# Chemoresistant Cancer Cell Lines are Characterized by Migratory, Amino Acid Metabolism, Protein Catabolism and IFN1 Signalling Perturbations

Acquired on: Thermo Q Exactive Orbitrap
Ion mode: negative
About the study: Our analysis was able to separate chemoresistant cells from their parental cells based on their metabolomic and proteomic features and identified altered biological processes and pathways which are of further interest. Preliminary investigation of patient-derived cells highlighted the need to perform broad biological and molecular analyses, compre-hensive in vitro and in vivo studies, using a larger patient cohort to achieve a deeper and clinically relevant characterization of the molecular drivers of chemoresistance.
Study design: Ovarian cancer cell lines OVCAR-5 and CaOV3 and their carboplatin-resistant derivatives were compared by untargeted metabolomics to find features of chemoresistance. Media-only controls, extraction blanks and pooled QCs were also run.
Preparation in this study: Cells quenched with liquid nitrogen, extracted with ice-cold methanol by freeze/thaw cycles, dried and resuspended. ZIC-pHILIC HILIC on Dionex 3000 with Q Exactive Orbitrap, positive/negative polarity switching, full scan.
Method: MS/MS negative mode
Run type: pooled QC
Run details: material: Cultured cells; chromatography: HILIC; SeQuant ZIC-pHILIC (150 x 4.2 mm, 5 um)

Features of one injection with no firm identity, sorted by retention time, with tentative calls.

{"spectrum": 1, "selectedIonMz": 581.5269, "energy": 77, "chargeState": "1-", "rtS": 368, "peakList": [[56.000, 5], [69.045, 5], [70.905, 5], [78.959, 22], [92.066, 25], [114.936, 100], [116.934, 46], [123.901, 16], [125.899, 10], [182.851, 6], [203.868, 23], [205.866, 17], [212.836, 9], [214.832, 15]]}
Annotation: Reads as inorganic or metal-containing ion. Confidence 0.80.

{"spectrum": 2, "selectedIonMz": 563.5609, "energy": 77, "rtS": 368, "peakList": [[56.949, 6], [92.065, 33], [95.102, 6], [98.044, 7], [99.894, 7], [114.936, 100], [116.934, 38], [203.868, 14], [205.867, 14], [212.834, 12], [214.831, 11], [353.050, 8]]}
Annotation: Reads as inorganic or metal-containing ion. Confidence 0.80.

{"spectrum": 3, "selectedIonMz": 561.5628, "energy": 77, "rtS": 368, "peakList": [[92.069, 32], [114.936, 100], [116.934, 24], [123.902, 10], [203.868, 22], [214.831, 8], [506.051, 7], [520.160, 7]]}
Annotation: Reads as inorganic or metal-containing ion. Confidence 0.80.

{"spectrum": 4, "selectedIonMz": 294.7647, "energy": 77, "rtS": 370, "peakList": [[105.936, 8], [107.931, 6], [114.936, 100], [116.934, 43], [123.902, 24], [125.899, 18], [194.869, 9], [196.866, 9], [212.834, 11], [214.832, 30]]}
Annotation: Reads as inorganic or metal-containing ion. Confidence 0.80.

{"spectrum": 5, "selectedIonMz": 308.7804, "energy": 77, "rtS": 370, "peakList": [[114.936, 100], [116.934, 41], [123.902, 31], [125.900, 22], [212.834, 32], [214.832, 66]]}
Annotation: Reads as inorganic or metal-containing ion. Confidence 0.80.

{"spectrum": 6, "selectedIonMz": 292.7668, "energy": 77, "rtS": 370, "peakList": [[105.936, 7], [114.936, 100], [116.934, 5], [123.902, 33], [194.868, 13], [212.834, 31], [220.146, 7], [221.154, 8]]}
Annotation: Reads as inorganic or metal-containing ion. Confidence 0.80.

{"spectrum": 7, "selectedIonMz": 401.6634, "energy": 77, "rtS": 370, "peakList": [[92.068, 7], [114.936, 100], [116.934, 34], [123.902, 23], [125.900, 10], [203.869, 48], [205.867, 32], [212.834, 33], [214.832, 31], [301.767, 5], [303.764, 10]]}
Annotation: Reads as inorganic or metal-containing ion. Confidence 0.80.

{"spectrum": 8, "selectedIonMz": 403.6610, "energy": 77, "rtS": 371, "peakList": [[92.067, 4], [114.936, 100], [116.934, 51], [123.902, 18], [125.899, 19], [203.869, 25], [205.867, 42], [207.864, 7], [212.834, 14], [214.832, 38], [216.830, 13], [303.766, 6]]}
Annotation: Reads as inorganic or metal-containing ion. Confidence 0.80.

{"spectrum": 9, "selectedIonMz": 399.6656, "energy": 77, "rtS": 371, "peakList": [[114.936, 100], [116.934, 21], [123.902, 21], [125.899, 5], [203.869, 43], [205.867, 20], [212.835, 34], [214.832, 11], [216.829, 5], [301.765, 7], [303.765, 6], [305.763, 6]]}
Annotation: Reads as inorganic or metal-containing ion. Confidence 0.80.

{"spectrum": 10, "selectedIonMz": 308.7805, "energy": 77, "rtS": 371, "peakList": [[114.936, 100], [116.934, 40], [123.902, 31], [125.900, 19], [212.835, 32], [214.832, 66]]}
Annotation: Reads as inorganic or metal-containing ion. Confidence 0.80.

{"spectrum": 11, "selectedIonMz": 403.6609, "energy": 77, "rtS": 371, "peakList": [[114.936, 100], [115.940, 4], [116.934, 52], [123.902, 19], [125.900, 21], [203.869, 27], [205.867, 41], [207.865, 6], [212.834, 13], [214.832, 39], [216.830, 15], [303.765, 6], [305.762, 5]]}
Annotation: Reads as inorganic or metal-containing ion. Confidence 0.80.

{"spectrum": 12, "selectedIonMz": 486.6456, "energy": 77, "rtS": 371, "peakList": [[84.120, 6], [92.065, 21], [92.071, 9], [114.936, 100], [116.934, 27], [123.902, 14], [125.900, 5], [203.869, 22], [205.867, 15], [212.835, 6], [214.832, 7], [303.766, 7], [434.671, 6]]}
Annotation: Reads as inorganic or metal-containing ion. Confidence 0.80.

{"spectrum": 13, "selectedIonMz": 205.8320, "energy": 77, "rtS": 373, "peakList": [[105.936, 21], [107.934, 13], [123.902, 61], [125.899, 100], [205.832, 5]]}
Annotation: Reads as inorganic or metal-containing ion. Confidence 0.80.

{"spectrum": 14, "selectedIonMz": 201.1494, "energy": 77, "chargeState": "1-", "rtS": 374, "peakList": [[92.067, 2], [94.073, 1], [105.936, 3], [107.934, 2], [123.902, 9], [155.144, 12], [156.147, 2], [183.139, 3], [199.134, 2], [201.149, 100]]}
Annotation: The ion is C11H21O3-.

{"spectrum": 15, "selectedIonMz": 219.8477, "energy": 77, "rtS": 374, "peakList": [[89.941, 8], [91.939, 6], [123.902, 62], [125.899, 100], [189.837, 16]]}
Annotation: Reads as inorganic or metal-containing ion. Confidence 0.80.

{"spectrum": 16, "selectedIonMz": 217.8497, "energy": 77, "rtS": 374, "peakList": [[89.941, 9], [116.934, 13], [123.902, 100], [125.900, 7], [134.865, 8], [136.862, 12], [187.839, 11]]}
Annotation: Reads as inorganic or metal-containing ion. Confidence 0.80.

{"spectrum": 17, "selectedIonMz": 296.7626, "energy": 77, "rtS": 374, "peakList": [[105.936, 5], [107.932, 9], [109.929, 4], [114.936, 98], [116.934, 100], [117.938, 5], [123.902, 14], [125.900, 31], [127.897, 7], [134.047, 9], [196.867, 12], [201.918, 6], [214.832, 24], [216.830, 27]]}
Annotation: Reads as inorganic or metal-containing ion. Confidence 0.80.

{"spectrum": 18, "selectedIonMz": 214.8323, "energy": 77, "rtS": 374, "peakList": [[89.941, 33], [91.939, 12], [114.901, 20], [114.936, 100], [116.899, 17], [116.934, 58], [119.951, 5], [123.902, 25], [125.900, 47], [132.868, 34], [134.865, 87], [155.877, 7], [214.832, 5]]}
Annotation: Reads as inorganic or metal-containing ion. Confidence 0.80.

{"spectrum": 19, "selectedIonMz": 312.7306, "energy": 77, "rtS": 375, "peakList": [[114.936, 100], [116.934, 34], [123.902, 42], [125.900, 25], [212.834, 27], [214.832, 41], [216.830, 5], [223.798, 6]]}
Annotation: Reads as inorganic or metal-containing ion. Confidence 0.80.

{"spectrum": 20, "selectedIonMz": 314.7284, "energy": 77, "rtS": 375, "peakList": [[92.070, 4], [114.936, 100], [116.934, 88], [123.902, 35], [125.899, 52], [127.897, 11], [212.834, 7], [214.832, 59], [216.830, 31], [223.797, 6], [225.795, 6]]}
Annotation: Reads as inorganic or metal-containing ion. Confidence 0.80.

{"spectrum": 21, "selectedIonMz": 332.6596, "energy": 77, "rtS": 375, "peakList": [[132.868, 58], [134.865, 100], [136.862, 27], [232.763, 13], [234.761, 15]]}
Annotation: Reads as inorganic or metal-containing ion. Confidence 0.80.

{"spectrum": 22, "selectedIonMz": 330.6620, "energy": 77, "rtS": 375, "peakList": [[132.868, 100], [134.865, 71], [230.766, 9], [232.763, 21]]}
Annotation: Reads as inorganic or metal-containing ion. Confidence 0.80.

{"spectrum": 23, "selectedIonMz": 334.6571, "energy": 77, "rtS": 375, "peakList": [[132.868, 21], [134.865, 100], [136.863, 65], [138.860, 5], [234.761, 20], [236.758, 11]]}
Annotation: Reads as inorganic or metal-containing ion. Confidence 0.80.

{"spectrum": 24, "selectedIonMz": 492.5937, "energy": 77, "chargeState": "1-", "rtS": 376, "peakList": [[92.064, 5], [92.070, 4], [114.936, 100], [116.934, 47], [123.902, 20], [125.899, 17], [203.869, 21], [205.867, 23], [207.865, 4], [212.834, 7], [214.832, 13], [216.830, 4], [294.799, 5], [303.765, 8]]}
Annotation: Reads as inorganic or metal-containing ion. Confidence 0.80.

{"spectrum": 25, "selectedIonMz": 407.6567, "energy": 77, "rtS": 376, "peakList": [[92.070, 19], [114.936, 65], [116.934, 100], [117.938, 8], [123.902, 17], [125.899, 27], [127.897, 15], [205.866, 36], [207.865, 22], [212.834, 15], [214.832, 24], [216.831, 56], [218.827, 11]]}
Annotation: Reads as inorganic or metal-containing ion. Confidence 0.80.

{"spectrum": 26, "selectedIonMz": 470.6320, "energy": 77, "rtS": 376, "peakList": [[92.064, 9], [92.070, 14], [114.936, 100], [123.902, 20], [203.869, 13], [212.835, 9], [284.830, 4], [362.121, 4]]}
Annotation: Reads as inorganic or metal-containing ion. Confidence 0.80.

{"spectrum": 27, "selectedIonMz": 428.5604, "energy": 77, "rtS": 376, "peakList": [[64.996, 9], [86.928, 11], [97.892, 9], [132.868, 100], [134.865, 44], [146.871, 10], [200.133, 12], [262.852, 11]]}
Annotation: Reads as inorganic or metal-containing ion. Confidence 0.65.

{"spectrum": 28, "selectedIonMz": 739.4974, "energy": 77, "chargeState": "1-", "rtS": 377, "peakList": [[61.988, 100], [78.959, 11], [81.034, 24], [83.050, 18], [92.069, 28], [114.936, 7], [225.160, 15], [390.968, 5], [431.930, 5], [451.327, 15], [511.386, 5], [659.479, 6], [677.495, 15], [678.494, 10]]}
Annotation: Unassigned.

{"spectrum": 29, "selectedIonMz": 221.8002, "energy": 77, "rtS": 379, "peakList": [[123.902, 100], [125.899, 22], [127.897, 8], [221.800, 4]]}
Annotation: Reads as inorganic or metal-containing ion. Confidence 0.80.
